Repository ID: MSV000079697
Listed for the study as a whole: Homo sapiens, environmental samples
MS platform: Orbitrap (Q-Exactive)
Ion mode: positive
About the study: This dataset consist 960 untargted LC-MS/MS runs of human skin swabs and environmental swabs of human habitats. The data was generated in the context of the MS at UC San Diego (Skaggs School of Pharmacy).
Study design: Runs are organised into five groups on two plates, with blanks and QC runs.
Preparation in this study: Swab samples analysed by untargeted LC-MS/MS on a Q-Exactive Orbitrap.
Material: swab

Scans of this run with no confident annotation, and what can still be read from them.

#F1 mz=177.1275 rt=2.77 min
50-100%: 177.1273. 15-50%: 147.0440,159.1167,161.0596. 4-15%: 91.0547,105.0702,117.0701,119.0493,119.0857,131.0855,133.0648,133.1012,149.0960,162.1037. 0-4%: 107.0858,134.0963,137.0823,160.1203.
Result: The ion is C12H17O+. Estimated probability 1.00.

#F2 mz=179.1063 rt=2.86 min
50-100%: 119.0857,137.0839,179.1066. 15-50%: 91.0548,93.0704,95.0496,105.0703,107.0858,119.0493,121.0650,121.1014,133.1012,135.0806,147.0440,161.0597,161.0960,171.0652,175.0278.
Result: Likely formula C11H14O2 ([M+H]+, ion C11H15O2+). Estimated probability 0.84.

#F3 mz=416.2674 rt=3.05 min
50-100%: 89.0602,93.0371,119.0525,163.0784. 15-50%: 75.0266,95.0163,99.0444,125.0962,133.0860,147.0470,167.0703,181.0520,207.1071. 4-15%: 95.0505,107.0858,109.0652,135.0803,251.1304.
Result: By mass alone: 133.0860 C6H13O3+, 125.0962 C8H13O+, 109.0652 C7H9O+, 107.0858 C8H11+, 99.0444 C5H7O2+, 89.0602 C4H9O2+. Commonly read as 133.0860 (polyethylene glycol unit), 89.0602 (polyethylene glycol unit), though other structures fit.

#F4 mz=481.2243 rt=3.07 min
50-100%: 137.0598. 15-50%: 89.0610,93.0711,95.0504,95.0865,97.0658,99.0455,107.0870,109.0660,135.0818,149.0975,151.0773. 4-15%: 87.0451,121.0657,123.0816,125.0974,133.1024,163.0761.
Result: Unknown.

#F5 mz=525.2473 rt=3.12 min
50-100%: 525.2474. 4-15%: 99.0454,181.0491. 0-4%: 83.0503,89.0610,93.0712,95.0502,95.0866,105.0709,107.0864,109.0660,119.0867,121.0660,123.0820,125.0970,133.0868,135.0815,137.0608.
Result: By mass alone: 133.0868 C6H13O3+, 107.0864 C8H11+. Commonly read as 133.0868 (polyethylene glycol unit), though other structures fit.

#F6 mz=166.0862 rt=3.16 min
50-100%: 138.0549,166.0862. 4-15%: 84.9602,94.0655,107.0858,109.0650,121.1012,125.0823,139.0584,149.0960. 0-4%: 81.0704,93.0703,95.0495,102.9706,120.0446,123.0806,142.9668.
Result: [M+H]+ of C9H11NO2; best candidate, uncertain: benzocaine, CCOC(=O)c1ccc(N)cc1. Estimated probability 0.61.
Possible structures for C9H11NO2 [M+H]+ (probability): benzocaine, CCOC(=O)c1ccc(N)cc1 (0.61); Ethyl 3-aminobenzoate, CCOC(=O)c1cccc(N)c1 (0.10); something else (0.29)

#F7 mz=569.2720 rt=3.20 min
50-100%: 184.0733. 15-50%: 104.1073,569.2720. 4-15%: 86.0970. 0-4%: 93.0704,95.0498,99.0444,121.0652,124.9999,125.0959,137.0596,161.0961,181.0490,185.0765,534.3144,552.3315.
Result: By mass alone: 104.1073 C5H14NO+, 86.0970 C5H12N+. Commonly read as 104.1073 (choline), though other structures fit.

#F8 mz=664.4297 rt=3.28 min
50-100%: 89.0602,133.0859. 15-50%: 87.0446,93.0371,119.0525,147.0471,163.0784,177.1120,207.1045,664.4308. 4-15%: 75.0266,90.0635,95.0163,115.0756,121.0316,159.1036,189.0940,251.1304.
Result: Ion formula probably C30H66NO12S+. The call may need more than this one scan. Estimated probability 0.56.
